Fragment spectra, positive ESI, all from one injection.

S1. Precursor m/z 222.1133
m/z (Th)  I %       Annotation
126.0555  100       C6H8NO2+
118.0866  77        C5H12NO2+
207.1134  75
101.0600  74        C5H9O2+
107.0494  66        C7H7O+
136.0763  45        C8H10NO+
55.0549   30        C4H7+
200.9734  22
113.9641  22
180.1025  21        C10H14NO2+
155.9752  20
125.0712  20
165.0549  18        C9H9O3+
100.0760  16        C5H10NO+
Call: Ion formula probably C12H16NO3+. Estimated probability 0.55. Observed at 1.3 min.

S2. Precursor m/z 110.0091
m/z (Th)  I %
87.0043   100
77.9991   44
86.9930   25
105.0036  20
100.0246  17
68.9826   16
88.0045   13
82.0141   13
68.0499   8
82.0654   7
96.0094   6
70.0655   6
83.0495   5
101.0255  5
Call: Reads as magnesium adduct ion (MgC3H4NO2+). Estimated probability 0.94. Observed at 1.3 min.

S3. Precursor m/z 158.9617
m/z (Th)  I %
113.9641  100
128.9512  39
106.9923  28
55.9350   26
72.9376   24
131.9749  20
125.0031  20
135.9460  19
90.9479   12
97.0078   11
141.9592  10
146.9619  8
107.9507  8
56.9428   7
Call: Likely inorganic or metal-containing ion. Estimated probability 0.80. Observed at 1.3 min.

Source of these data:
Species: Homo sapiens
Acquired on: Q Exactive
Material form: aqueous
Extract: methanol-water (1:1)
Treatment: vegan diet
Material: feces
Method: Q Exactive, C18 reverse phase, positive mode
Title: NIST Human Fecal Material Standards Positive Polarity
